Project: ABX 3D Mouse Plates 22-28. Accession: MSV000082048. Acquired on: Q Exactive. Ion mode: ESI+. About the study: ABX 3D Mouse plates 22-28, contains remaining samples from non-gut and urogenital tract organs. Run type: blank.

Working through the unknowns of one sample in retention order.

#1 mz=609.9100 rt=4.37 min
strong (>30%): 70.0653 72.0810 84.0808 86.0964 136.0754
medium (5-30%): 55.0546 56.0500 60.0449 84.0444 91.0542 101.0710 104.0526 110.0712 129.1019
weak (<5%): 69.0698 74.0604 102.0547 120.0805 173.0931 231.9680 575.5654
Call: By mass alone: 101.0710 C4H9N2O+, 91.0542 C7H7+, 86.0964 C5H12N+, 84.0808 C5H10N+, 84.0444 C4H6NO+, 72.0810 C4H10N+, 70.0653 C4H8N+, 60.0449 C2H6NO+, 56.0500 C3H6N+, 55.0546 C4H7+. Formula: undetermined. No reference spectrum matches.

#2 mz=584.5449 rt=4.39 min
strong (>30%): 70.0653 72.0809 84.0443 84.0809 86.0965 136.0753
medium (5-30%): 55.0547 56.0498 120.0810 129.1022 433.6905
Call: By mass alone: 120.0810 C8H10N+, 86.0965 C5H12N+, 84.0809 C5H10N+, 84.0443 C4H6NO+, 72.0809 C4H10N+, 70.0653 C4H8N+, 56.0498 C3H6N+, 55.0547 C4H7+. Formula: undetermined. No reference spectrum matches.

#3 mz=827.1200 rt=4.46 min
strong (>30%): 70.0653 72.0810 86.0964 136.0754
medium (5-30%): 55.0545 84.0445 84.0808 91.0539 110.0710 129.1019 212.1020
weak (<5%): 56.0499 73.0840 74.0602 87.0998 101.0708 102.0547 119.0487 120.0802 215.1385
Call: By mass alone: 110.0710 C5H8N3+, 91.0539 C7H7+, 86.0964 C5H12N+, 84.0808 C5H10N+, 84.0445 C4H6NO+, 72.0810 C4H10N+, 70.0653 C4H8N+, 55.0545 C4H7+. Formula: undetermined. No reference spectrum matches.

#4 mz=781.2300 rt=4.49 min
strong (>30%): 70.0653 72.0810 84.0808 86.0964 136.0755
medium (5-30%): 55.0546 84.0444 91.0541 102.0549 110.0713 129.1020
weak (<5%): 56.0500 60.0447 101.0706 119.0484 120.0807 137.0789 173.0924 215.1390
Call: By mass alone: 102.0549 C4H8NO2+, 91.0541 C7H7+, 86.0964 C5H12N+, 84.0808 C5H10N+, 84.0444 C4H6NO+, 72.0810 C4H10N+, 70.0653 C4H8N+, 55.0546 C4H7+. Formula: undetermined. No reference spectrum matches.

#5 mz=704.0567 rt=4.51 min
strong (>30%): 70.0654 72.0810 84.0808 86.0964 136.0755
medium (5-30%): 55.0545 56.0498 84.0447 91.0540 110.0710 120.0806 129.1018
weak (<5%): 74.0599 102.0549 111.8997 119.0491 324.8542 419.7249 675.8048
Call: By mass alone: 120.0806 C8H10N+, 110.0710 C5H8N3+, 91.0540 C7H7+, 86.0964 C5H12N+, 84.0808 C5H10N+, 84.0447 C4H6NO+, 72.0810 C4H10N+, 70.0654 C4H8N+, 56.0498 C3H6N+, 55.0545 C4H7+. Formula: undetermined. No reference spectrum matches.

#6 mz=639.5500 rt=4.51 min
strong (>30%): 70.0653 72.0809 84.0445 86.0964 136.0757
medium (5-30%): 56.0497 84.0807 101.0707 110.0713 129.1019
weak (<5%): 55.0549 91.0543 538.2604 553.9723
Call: By mass alone: 101.0707 C4H9N2O+, 86.0964 C5H12N+, 84.0807 C5H10N+, 84.0445 C4H6NO+, 72.0809 C4H10N+, 70.0653 C4H8N+, 56.0497 C3H6N+. Formula: undetermined. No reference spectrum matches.

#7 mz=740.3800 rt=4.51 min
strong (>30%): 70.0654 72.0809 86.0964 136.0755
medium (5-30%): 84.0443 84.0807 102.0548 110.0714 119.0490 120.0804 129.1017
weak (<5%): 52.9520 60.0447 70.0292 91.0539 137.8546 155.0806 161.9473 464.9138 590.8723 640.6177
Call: By mass alone: 120.0804 C8H10N+, 102.0548 C4H8NO2+, 86.0964 C5H12N+, 84.0807 C5H10N+, 84.0443 C4H6NO+, 72.0809 C4H10N+, 70.0654 C4H8N+. Formula: undetermined. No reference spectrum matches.

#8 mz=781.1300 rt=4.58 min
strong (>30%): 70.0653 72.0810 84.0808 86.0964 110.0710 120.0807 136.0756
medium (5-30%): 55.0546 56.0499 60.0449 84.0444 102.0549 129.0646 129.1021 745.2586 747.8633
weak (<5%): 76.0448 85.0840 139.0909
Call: By mass alone: 120.0807 C8H10N+, 110.0710 C5H8N3+, 102.0549 C4H8NO2+, 86.0964 C5H12N+, 84.0808 C5H10N+, 84.0444 C4H6NO+, 72.0810 C4H10N+, 70.0653 C4H8N+, 60.0449 C2H6NO+, 56.0499 C3H6N+, 55.0546 C4H7+. Formula: undetermined. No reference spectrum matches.

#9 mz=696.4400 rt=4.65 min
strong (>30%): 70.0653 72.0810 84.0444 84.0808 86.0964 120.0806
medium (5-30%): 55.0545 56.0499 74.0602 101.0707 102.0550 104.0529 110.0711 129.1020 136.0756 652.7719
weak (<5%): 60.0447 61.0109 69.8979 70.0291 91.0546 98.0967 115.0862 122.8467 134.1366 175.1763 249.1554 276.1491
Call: By mass alone: 120.0806 C8H10N+, 110.0711 C5H8N3+, 102.0550 C4H8NO2+, 101.0707 C4H9N2O+, 86.0964 C5H12N+, 84.0808 C5H10N+, 84.0444 C4H6NO+, 74.0602 C3H8NO+, 72.0810 C4H10N+, 70.0653 C4H8N+, 56.0499 C3H6N+, 55.0545 C4H7+. Formula: undetermined. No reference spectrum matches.

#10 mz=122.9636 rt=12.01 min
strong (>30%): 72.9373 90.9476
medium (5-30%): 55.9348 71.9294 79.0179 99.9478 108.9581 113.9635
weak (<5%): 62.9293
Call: Reads as inorganic or metal-containing ion. (p = 0.80)
